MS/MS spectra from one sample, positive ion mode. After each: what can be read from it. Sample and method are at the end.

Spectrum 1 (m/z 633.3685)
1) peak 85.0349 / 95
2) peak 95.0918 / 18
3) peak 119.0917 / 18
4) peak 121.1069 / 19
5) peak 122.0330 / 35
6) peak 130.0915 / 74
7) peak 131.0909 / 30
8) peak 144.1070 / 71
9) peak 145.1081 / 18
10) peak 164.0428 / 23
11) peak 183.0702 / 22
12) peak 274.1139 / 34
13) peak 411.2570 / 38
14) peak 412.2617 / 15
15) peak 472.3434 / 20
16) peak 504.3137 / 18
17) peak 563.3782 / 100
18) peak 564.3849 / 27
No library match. No formula scored well. Eluted at 366 s.

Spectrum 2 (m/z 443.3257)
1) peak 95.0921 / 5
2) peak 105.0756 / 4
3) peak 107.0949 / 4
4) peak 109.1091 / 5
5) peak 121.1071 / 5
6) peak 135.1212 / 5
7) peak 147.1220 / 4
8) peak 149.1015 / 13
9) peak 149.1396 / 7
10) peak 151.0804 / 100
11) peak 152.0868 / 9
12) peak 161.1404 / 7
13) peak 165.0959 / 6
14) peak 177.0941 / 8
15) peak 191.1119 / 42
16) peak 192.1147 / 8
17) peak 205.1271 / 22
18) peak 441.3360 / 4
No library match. No formula scored well. Low-mass fragments fit 161.1404 C6H17N4O+, 149.1396 C5H17N4O+. Eluted at 466 s.

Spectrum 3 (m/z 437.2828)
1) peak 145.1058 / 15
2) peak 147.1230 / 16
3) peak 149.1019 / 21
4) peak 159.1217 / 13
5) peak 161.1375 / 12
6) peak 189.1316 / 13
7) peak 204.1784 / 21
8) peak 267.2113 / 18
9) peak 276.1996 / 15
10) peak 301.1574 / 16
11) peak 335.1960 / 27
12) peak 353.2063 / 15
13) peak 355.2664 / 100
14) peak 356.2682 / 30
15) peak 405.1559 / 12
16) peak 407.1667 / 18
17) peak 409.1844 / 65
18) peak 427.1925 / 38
Best ion formula, uncertain: C27H42KO2+. This ion alone may not settle the call. Some main peaks are unassigned, so the spectrum may be mixed. Eluted at 330 s.

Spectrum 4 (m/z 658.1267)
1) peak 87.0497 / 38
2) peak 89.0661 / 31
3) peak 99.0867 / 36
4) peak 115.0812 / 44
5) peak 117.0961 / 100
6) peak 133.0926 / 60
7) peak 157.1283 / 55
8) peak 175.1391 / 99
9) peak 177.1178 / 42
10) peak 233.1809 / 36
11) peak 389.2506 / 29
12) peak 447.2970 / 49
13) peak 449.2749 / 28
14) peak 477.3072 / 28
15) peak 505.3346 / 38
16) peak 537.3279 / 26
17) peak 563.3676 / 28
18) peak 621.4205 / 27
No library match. Formula candidates: C34H23F3N3O6S+ 0.15. Eluted at 532 s.

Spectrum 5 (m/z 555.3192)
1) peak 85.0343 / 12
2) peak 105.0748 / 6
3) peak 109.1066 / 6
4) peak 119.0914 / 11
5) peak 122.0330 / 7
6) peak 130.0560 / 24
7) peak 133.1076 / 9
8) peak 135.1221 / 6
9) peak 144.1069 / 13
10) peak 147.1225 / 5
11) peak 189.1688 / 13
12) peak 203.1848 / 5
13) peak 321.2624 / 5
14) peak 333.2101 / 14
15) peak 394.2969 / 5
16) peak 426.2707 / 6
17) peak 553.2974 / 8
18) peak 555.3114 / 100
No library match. No formula scored well. Eluted at 321 s.

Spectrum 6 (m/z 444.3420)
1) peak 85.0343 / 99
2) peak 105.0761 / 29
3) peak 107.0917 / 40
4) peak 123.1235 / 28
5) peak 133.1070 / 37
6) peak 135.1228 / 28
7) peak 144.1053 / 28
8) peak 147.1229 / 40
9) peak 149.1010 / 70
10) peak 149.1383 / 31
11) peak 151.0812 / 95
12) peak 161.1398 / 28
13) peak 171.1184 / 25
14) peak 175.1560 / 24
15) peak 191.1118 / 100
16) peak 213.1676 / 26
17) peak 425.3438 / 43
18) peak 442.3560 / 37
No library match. No formula scored well. Low-mass fragments fit 171.1184 C13H15+, 161.1398 C6H17N4O+. Eluted at 365 s.

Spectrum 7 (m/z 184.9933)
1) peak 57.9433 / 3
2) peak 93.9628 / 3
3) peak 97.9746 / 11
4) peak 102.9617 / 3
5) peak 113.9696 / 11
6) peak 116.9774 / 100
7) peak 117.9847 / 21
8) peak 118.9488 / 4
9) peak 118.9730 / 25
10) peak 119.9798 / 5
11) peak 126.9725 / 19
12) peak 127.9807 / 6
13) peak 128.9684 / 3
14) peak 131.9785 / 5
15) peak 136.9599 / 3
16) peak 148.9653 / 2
Likely inorganic or metal-containing ion. Eluted at 749 s.

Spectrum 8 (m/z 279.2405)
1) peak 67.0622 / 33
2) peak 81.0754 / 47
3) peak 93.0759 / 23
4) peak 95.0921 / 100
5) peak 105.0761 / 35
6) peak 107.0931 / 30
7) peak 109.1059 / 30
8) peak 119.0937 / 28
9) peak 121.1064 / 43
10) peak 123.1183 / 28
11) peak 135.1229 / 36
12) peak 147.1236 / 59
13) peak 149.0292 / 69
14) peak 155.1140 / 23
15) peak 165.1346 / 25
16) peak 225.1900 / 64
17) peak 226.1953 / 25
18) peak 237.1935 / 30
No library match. No formula scored well. Neutral losses: C3H6 to 237.1935. Low-mass fragments fit 147.1236 C5H15N4O+. Eluted at 423 s.

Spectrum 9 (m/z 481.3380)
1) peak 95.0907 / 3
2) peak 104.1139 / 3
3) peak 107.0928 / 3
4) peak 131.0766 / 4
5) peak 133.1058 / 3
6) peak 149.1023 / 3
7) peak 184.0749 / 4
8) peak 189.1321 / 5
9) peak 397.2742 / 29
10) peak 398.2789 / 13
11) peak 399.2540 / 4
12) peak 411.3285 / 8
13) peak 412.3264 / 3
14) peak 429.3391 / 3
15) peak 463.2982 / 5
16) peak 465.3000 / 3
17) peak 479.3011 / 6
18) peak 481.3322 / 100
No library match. No formula scored well. Eluted at 387 s.

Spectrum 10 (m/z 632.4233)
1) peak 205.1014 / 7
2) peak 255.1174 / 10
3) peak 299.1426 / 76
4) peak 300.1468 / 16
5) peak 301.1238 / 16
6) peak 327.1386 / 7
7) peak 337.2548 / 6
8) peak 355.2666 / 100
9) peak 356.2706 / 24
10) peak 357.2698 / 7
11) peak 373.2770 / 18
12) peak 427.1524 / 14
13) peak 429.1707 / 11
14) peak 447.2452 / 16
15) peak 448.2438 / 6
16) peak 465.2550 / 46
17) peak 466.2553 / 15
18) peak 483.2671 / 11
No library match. Formula candidates: C33H64NO6P2+ 0.23. Eluted at 331 s.

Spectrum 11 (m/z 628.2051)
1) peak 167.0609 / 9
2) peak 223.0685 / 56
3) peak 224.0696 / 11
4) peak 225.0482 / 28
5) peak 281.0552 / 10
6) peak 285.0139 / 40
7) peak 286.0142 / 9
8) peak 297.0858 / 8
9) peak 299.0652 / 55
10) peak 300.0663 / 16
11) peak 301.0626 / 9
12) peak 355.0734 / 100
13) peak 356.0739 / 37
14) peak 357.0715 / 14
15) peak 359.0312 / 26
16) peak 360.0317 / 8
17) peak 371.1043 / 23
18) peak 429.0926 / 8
Likely siloxane background ion. A better scan would help confirm this. Eluted at 540 s.

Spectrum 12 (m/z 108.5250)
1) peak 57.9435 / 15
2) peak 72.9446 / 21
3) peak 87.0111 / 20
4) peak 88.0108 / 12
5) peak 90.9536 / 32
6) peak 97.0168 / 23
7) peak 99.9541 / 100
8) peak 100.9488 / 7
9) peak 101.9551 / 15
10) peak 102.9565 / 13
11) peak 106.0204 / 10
Likely inorganic or metal-containing ion. Eluted at 749 s.

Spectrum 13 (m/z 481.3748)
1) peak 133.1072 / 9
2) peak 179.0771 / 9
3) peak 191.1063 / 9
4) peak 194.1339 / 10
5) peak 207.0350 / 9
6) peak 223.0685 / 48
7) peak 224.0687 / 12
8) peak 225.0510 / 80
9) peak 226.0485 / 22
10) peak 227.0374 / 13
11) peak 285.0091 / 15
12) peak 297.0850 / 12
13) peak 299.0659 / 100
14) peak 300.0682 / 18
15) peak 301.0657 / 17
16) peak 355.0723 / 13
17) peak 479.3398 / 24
Likely siloxane background ion. A better scan would help confirm this. Eluted at 463 s.

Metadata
Species: Mus musculus
MS platform: impact
Sample: method: LC-MS C18 positive ESI, maXis Impact; treatment: Trypanosoma cruzi infection (CL+Luc); health: Chagas disease (infected); time: day 28 post-infection; latitude and longitude as deposited: 32.84 N, 117.26 W; material: feces; extract: 50% methanol; infection phase: post
Keywords: Chagas, fecal, Trypanosoma cruzi
